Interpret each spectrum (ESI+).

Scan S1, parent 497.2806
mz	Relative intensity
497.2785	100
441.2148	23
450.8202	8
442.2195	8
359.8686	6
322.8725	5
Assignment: Tentative composition C24H41N4O5S+. This scan alone may not settle the call. It comes off at 465 s.

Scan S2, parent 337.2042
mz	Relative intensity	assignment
337.2055	100	C19H30ClN2O+ precursor
319.1931	25	C19H28ClN2+ loss of H2O
335.1654	7
174.9902	5
Assignment: Likely formula C19H29ClN2O ([M+H]+, ion C19H30ClN2O+). This scan alone may not settle the call. It comes off at 479 s.
Chance of each structure for C19H29ClN2O [M+H]+: 0.37 CN1CCN(CC(c2cccc(Cl)c2)C2(O)CCCCC2)CC1; 0.63 none of these

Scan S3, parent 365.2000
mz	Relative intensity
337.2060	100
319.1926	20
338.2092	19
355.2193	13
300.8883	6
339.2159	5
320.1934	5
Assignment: Neutral losses: CO to 337.2060. Formula candidates: C20H30ClN2O2+ (49% of fragment height). It comes off at 485 s.

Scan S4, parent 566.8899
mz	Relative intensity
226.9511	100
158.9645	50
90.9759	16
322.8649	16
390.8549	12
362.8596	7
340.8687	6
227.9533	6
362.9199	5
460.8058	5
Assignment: Likely inorganic or metal-containing ion. It comes off at 558 s.

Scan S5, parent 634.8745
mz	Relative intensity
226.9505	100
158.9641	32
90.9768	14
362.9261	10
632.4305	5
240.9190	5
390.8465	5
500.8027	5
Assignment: Likely inorganic or metal-containing ion. It comes off at 563 s.

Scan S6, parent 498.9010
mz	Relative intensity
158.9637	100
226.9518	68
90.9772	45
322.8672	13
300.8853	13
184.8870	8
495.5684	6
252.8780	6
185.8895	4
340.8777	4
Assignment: Likely salt cluster ion: C7H3O10F6Na6+. It comes off at 579 s.

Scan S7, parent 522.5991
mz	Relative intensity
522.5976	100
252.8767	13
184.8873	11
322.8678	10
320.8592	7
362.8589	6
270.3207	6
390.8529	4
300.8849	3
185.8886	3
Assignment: Tentative composition C36H76N+. This scan alone may not settle the call. It comes off at 580 s.

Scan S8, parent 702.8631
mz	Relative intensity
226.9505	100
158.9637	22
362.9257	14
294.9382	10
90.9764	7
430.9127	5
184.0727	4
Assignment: Likely salt cluster ion: C7H14O21P2Na9+. This scan alone may not settle the call. It comes off at 582 s.

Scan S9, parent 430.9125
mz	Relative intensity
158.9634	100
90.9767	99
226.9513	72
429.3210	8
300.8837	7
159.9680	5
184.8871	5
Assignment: Likely inorganic or metal-containing ion. It comes off at 587 s.

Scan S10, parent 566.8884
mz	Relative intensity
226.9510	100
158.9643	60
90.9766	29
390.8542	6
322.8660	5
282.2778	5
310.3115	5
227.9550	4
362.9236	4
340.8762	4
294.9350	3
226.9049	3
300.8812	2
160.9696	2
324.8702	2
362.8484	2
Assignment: Likely inorganic or metal-containing ion. It comes off at 591 s.

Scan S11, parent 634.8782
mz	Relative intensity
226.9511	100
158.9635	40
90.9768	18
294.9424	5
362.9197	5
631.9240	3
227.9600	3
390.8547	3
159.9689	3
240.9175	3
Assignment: Likely inorganic or metal-containing ion. It comes off at 597 s.

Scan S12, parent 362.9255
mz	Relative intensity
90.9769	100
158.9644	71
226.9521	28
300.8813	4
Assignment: Likely inorganic or metal-containing ion. It comes off at 601 s.

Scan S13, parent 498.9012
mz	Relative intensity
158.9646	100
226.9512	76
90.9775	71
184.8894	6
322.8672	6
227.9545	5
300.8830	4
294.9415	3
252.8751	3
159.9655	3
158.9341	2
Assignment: Likely salt cluster ion: C7H3O10F6Na6+. It comes off at 612 s.

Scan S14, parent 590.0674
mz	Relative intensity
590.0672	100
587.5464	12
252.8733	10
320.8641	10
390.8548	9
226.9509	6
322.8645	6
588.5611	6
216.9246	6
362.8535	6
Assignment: Likely inorganic or metal-containing ion. It comes off at 614 s.

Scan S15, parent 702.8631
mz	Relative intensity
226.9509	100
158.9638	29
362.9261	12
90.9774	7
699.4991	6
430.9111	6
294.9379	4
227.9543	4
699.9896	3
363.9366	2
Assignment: Likely salt cluster ion: C7H14O21P2Na9+. This scan alone may not settle the call. It comes off at 618 s.

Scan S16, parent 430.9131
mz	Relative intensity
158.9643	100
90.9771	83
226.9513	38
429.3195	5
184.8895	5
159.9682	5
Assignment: Likely inorganic or metal-containing ion. It comes off at 618 s.

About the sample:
Sample origin: Mus musculus
Instrument: impact
Preparation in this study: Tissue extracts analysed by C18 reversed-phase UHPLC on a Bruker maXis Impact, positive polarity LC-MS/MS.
Sample: treatment: GBS colonization; material: vagina; method: C18 RP-UHPLC positive maXis Impact
